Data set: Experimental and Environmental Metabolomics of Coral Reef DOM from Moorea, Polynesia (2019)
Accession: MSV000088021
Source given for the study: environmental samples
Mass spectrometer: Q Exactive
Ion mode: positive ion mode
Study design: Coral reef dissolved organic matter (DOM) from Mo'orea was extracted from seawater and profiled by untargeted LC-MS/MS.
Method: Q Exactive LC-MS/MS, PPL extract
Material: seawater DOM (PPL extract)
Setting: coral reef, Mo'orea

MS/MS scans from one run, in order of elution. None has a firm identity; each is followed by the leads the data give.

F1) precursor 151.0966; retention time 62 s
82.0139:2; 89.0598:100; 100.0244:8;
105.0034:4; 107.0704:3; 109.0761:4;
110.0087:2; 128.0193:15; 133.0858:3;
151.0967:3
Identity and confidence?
[M+H]+ of C6H14O4, probably Triethylene glycol, OCCOCCOCCO. Class: Organooxygen compounds.
Ranked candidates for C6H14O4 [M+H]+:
  Triethylene glycol, OCCOCCOCCO: 0.80
  other: 0.20
Fragment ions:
  151.0967 precursor
  89.0598 C4H9O2+ (piece *CCOCCO)

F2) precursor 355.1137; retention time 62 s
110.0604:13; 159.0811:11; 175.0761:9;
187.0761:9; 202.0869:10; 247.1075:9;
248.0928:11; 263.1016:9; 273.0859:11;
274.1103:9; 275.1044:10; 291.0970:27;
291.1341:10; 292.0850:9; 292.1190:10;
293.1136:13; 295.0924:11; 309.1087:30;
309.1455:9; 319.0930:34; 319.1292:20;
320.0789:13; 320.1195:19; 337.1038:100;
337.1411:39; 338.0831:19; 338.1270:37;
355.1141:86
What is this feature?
Ion C15H19N2O8+, likely [M+H]+ of C15H18N2O8; structure open.
Fragment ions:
  355.1141 precursor
  337.1038 C15H17N2O7+ loss of H2O
  319.0930 C15H15N2O6+ loss of 2 H2O
  309.1087 C14H17N2O6+ loss of CH2O2
  295.0924 C13H15N2O6+ loss of C2H4O2
  293.1136 C14H17N2O5+ loss of CH2O3
  291.0970 C14H15N2O5+ loss of CH2O2 + H2O
  248.0928 C13H14NO4+ loss of C2H5NO4
  247.1075 C13H15N2O3+ loss of C2H4O5
  202.0869 C12H12NO2+ loss of C3H7NO6
  187.0761 C12H11O2+ loss of C3H8N2O6
  175.0761 C11H11O2+ loss of C4H8N2O6
  159.0811 C11H11O+ loss of C4H8N2O7
  110.0604 C6H8NO+

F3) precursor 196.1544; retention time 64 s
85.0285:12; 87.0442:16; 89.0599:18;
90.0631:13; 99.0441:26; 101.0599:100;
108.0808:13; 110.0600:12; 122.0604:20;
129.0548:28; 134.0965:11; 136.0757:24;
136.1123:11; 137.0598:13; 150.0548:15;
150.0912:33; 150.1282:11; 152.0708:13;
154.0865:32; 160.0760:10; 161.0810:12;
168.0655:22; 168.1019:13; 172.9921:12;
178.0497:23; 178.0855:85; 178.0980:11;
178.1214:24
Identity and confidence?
Tentative composition C8H22NO4+. This scan alone may not settle the call.

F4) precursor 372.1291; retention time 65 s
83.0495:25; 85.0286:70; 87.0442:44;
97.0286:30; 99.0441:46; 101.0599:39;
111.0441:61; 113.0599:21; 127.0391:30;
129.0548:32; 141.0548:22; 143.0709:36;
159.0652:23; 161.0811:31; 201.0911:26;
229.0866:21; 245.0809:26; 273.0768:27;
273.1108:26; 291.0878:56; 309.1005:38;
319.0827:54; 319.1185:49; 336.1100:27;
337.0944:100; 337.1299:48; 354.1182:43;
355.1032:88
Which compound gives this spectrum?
Ion formula C16H22NO9+; adduct and structure open.
Fragment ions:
  355.1032 C16H19O9+ loss of NH3
  354.1182 C16H20NO8+ loss of H2O
  273.0768 C15H13O5+ loss of CH9NO4
  245.0809 C14H13O4+ loss of C2H9NO5
  229.0866 C14H13O3+ loss of C2H9NO6
  201.0911 C13H13O2+ loss of C3H9NO7
  161.0811 C7H13O4+
  159.0652 C7H11O4+
  143.0709 C7H11O3+
  141.0548 C7H9O3+
  129.0548 C6H9O3+
  127.0391 C6H7O3+
  113.0599 C6H9O2+
  111.0441 C6H7O2+
  101.0599 C5H9O2+
  99.0441 C5H7O2+
  97.0286 C5H5O2+
  87.0442 C4H7O2+
  85.0286 C4H5O2+
  83.0495 C5H7O+

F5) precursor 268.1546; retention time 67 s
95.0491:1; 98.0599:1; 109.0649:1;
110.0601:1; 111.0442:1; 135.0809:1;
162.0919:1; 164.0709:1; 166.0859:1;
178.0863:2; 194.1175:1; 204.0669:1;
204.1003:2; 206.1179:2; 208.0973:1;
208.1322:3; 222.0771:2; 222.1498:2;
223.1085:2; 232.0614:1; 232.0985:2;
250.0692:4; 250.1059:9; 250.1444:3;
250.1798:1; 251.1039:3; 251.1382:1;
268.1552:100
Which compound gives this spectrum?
Ion C14H22NO4+, likely [M+H]+ of C14H21NO4; structure open.

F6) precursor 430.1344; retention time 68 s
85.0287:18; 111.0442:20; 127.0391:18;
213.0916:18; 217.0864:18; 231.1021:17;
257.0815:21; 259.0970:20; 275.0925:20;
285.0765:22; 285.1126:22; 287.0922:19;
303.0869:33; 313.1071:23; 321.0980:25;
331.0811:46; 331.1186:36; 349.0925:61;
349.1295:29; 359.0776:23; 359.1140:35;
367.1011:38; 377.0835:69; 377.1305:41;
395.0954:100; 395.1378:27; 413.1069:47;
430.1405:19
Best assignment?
Ion C18H24NO11+, likely [M+NH4]+ of C18H20O11; structure open.
Fragment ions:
  413.1069 C18H21O11+ loss of NH3
  359.0776 C18H15O8+ loss of H9NO3
  349.0925 C17H17O8+ loss of CH7NO3
  331.0811 C17H15O7+ loss of CH9NO4
  321.0980 C16H17O7+ loss of C2H7NO4
  303.0869 C16H15O6+ loss of C2H9NO5
  287.0922 C16H15O5+ loss of C2H9NO6
  285.1126 C17H17O4+ loss of CH7NO7
  285.0765 C16H13O5+ loss of C2H11NO6
  275.0925 C15H15O5+ loss of C3H9NO6
  259.0970 C15H15O4+ loss of C3H9NO7
  257.0815 C15H13O4+ loss of C3H11NO7
  231.1021 C14H15O3+ loss of C4H9NO8
  217.0864 C13H13O3+
  213.0916 C14H13O2+
  127.0391 C6H7O3+
  111.0442 C6H7O2+
  85.0287 C4H5O2+

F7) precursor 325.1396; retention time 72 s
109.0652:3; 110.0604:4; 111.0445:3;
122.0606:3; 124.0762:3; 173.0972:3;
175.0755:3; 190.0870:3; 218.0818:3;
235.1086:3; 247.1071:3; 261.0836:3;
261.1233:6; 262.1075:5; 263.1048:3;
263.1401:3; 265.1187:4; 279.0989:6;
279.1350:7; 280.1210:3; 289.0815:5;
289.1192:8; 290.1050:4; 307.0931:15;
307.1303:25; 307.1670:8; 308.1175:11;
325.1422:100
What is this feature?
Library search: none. No confident formula. Mass differences fit H2O to 307.1303, 2 H2O to 289.1192, CH2O2 to 279.1350, C2H6O to 279.0989. By mass alone: 124.0762 C7H10NO+, 122.0606 C7H8NO+, 111.0445 C6H7O2+, 110.0604 C6H8NO+, 109.0652 C7H9O+.

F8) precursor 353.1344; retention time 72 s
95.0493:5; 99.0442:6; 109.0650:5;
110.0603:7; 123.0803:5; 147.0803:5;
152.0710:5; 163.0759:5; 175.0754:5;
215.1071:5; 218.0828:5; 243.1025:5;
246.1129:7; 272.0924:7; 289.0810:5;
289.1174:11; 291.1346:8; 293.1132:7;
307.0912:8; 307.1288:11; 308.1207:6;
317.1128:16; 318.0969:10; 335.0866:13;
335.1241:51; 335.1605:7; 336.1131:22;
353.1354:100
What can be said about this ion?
Tentative composition C16H21N2O7+.
Fragment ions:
  353.1354 precursor
  335.1241 C16H19N2O6+ loss of H2O
  318.0969 C16H16NO6+ loss of H2O + NH3
  317.1128 C16H17N2O5+ loss of 2 H2O
  307.1288 C15H19N2O5+ loss of CH2O2
  293.1132 C14H17N2O5+ loss of C2H4O2
  291.1346 C15H19N2O4+ loss of CH2O3
  272.0924 C15H14NO4+ loss of CH7NO3
  246.1129 C14H16NO3+ loss of C2H5NO4
  243.1025 C15H15O3+ loss of CH6N2O4
  215.1071 C14H15O2+ loss of C2H6N2O5
  175.0754 C11H11O2+ loss of C5H10N2O5
  163.0759 C10H11O2+ loss of C6H10N2O5
  152.0710 C8H10NO2+
  147.0803 C10H11O+
  123.0803 C8H11O+
  110.0603 C6H8NO+
  109.0650 C7H9O+
  99.0442 C5H7O2+
  95.0493 C6H7O+

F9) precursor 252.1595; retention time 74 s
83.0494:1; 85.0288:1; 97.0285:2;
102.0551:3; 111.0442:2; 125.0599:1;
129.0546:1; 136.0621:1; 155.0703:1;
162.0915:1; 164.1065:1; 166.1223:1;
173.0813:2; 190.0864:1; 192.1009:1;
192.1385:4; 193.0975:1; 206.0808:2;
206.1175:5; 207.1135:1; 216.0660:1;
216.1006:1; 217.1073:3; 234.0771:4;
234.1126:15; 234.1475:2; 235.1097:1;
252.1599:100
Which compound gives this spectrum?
Tentative composition C14H22NO3+.

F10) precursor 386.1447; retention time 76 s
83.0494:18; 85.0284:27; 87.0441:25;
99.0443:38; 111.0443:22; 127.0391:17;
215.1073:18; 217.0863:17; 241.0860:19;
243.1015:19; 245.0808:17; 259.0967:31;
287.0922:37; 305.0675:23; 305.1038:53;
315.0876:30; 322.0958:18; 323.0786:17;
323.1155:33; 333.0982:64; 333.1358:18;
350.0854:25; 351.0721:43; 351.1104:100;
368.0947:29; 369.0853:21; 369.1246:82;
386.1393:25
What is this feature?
Ion C17H24NO9+, likely [M+NH4]+ of C17H20O9; structure open.
Fragment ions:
  333.0982 C17H17O7+ loss of 2 H2O + NH3
  315.0876 C17H15O6+ loss of H9NO3
  287.0922 C16H15O5+ loss of CH9NO4
  259.0967 C15H15O4+ loss of C2H9NO5
  245.0808 C14H13O4+ loss of C3H11NO5
  243.1015 C15H15O3+ loss of C2H9NO6
  241.0860 C15H13O3+ loss of C2H11NO6
  217.0863 C13H13O3+ loss of C4H11NO6
  215.1073 C14H15O2+ loss of C3H9NO7
  127.0391 C6H7O3+
  111.0443 C6H7O2+
  99.0443 C5H7O2+
  87.0441 C4H7O2+
  85.0284 C4H5O2+
  83.0494 C5H7O+

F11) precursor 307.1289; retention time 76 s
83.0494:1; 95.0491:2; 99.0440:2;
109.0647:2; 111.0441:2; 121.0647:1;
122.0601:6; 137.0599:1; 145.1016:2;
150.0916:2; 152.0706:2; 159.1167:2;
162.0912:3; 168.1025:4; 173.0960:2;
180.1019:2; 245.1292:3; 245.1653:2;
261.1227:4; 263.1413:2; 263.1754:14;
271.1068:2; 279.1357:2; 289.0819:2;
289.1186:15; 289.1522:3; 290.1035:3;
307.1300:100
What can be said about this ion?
Tentative composition C15H19N2O5+.
Fragment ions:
  307.1300 precursor
  290.1035 C15H16NO5+ loss of NH3
  289.1186 C15H17N2O4+ loss of H2O
  261.1227 C14H17N2O3+ loss of CH2O2
  245.1292 C14H17N2O2+ loss of CH2O3
  180.1019 C10H14NO2+ loss of C5H5NO3
  173.0960 C12H13O+ loss of C3H6N2O4
  168.1025 C9H14NO2+ loss of C6H5NO3
  162.0912 C10H12NO+ loss of C5H7NO4
  159.1167 C12H15+ loss of C3H4N2O5
  152.0706 C8H10NO2+ loss of C7H9NO3
  150.0916 C9H12NO+ loss of C6H7NO4
  145.1016 C11H13+ loss of C4H6N2O5
  137.0599 C8H9O2+ loss of C7H10N2O3
  122.0601 C7H8NO+ loss of C8H11NO4
  121.0647 C8H9O+ loss of C7H10N2O4
  111.0441 C6H7O2+ loss of C9H12N2O3
  109.0647 C7H9O+ loss of C8H10N2O4
  99.0440 C5H7O2+
  95.0491 C6H7O+
  83.0494 C5H7O+

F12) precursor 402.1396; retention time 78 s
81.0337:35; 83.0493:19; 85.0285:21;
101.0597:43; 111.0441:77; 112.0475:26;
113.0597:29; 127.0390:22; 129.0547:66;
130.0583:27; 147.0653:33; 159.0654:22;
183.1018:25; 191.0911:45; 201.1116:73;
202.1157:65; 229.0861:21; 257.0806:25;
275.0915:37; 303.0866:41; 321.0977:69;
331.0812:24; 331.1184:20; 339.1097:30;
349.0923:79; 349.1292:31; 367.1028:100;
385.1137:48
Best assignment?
Ion C17H24NO10+, likely [M+NH4]+ of C17H20O10; structure open.
Fragment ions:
  385.1137 C17H21O10+ loss of NH3
  367.1028 C17H19O9+ loss of H2O + NH3
  349.0923 C17H17O8+ loss of 2 H2O + NH3
  331.0812 C17H15O7+ loss of H9NO3
  321.0977 C16H17O7+ loss of CH7NO3
  303.0866 C16H15O6+ loss of CH9NO4
  275.0915 C15H15O5+ loss of C2H9NO5
  257.0806 C15H13O4+ loss of C2H11NO6
  229.0861 C14H13O3+ loss of C3H11NO7
  201.1116 C10H17O4+
  191.0911 C8H15O5+
  183.1018 C10H15O3+
  159.0654 C7H11O4+
  147.0653 C6H11O4+
  129.0547 C6H9O3+
  127.0390 C6H7O3+
  113.0597 C6H9O2+
  111.0441 C6H7O2+
  101.0597 C5H9O2+
  85.0285 C4H5O2+
  83.0493 C5H7O+
  81.0337 C5H5O+

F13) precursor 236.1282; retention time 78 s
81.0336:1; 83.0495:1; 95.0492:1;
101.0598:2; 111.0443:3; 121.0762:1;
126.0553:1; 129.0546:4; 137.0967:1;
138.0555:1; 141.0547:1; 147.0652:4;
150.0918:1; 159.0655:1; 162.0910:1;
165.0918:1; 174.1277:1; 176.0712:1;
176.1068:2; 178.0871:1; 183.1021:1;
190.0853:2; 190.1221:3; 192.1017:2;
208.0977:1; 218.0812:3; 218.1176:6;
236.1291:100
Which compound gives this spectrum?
Ion C13H18NO3+, likely [M+H]+ of C13H17NO3; structure open.
Fragment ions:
  236.1291 precursor
  218.1176 C13H16NO2+ loss of H2O
  208.0977 C11H14NO3+ loss of C2H4
  192.1017 C11H14NO2+ loss of C2H4O
  190.1221 C12H16NO+ loss of CH2O2
  183.1021 C10H15O3+ loss of C3H3N
  178.0871 C10H12NO2+ loss of C3H6O
  176.1068 C11H14NO+ loss of C2H4O2
  176.0712 C10H10NO2+ loss of C3H8O
  174.1277 C12H16N+ loss of CH2O3
  165.0918 C10H13O2+ loss of C3H5NO
  162.0910 C10H12NO+ loss of C3H6O2
  150.0918 C9H12NO+ loss of C4H6O2
  141.0547 C7H9O3+ loss of C6H9N
  138.0555 C7H8NO2+ loss of C6H10O
  137.0967 C9H13O+ loss of C4H5NO2
  129.0546 C6H9O3+ loss of C7H9N
  126.0553 C6H8NO2+ loss of C7H10O
  111.0443 C6H7O2+ loss of C7H11NO
  101.0598 C5H9O2+ loss of C8H9NO
  95.0492 C6H7O+ loss of C7H11NO2
  83.0495 C5H7O+ loss of C8H11NO2
  81.0336 C5H5O+ loss of C8H13NO2

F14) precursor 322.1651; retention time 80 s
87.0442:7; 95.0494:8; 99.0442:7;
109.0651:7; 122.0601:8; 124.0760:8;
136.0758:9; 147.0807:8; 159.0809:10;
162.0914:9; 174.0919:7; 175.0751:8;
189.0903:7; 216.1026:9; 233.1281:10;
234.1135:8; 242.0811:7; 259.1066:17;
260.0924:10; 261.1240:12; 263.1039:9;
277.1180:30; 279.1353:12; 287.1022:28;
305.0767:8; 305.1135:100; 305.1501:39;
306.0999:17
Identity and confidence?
Tentative composition C17H24NO5+. This scan alone may not settle the call. Much of the strong signal is not assigned to this ion.

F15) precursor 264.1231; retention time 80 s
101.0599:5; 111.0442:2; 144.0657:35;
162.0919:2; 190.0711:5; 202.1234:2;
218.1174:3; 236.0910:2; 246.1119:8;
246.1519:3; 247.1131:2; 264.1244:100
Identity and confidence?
Ion C14H18NO4+, likely [M+H]+ of C14H17NO4; structure open.
Ranked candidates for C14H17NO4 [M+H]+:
  2-morpholin-4-yl-4-oxo-4-phenylbutanoic acid, O=C(CC(C(=O)O)N1CCOCC1)c1ccccc1: 0.31
  other: 0.69
Fragment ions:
  264.1244 precursor
  246.1119 C14H16NO3+ loss of H2O
  218.1174 C13H16NO2+ loss of CH2O2
  202.1234 C13H16NO+ loss of CH2O3
  162.0919 C10H12NO+ loss of C4H6O3
  144.0657 C6H10NO3+ loss of C8H8O
  111.0442 C6H7O2+ loss of C8H11NO2
  101.0599 C5H9O2+ loss of C9H9NO2

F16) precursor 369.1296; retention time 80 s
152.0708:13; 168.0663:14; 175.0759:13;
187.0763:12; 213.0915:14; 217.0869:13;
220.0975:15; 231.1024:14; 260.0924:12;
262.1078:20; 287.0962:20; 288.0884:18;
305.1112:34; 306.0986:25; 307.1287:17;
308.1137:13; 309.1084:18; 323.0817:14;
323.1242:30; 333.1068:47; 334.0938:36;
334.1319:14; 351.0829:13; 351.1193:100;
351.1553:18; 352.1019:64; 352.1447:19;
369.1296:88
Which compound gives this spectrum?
Ion C16H21N2O8+, likely [M+H]+ of C16H20N2O8; structure open. This scan alone may not settle the call.
Fragment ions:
  369.1296 precursor
  351.1193 C16H19N2O7+ loss of H2O
  323.1242 C15H19N2O6+ loss of CH2O2
  309.1084 C14H17N2O6+ loss of C2H4O2
  308.1137 C15H18NO6+ loss of CH3NO2
  307.1287 C15H19N2O5+ loss of CH2O3
  305.1112 C12H19NO8+•
  262.1078 C14H16NO4+ loss of C2H5NO4
  260.0924 C14H14NO4+ loss of C2H7NO4
  231.1024 C14H15O3+ loss of C2H6N2O5
  220.0975 C12H14NO3+ loss of C4H7NO5
  217.0869 C13H13O3+ loss of C3H8N2O5
  213.0915 C14H13O2+ loss of C2H8N2O6
  187.0763 C12H11O2+ loss of C4H10N2O6
  175.0759 C11H11O2+ loss of C5H10N2O6
  168.0663 C8H10NO3+
  152.0708 C8H10NO2+

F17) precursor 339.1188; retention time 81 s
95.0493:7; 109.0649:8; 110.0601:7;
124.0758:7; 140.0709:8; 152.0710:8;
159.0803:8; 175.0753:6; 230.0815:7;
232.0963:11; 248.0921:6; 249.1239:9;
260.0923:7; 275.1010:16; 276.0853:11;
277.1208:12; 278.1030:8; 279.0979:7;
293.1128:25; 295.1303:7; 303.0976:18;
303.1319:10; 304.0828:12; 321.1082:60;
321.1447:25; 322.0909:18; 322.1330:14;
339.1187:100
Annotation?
Ion C15H19N2O7+, likely [M+H]+ of C15H18N2O7; structure open.
Fragment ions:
  339.1187 precursor
  321.1082 C15H17N2O6+ loss of H2O
  304.0828 C15H14NO6+ loss of H2O + NH3
  303.0976 C15H15N2O5+ loss of 2 H2O
  293.1128 C14H17N2O5+ loss of CH2O2
  279.0979 C13H15N2O5+ loss of C2H4O2
  278.1030 C14H16NO5+ loss of CH3NO2
  275.1010 C11H17NO7+•
  260.0923 C14H14NO4+ loss of CH5NO3
  249.1239 C13H17N2O3+ loss of C2H2O4
  248.0921 C13H14NO4+ loss of C2H5NO3
  232.0963 C13H14NO3+ loss of C2H5NO4
  230.0815 C13H12NO3+ loss of C2H7NO4
  175.0753 C11H11O2+ loss of C4H8N2O5
  159.0803 C11H11O+ loss of C4H8N2O6
  152.0710 C8H10NO2+ loss of C7H9NO5
  140.0709 C7H10NO2+ loss of C8H9NO5
  124.0758 C7H10NO+
  110.0601 C6H8NO+
  109.0649 C7H9O+
  95.0493 C6H7O+

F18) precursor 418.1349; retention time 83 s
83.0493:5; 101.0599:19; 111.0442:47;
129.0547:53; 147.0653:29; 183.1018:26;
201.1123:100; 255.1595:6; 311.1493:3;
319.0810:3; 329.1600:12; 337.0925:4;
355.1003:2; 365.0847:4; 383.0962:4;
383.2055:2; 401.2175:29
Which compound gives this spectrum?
Tentative composition C17H24NO11+.
Fragment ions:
  255.1595 C14H23O4+ loss of C3HNO7
  201.1123 C10H17O4+
  183.1018 C10H15O3+
  147.0653 C6H11O4+
  129.0547 C6H9O3+
  111.0442 C6H7O2+
  101.0599 C5H9O2+
  83.0493 C5H7O+

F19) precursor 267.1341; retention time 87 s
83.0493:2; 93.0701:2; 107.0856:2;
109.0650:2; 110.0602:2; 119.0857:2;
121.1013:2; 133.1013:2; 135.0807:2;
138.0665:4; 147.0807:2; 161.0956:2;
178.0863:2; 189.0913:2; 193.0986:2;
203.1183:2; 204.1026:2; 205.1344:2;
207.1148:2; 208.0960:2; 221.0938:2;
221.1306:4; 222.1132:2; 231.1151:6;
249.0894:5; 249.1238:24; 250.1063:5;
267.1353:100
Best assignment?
Ion formula C13H19N2O4+; adduct and structure open.
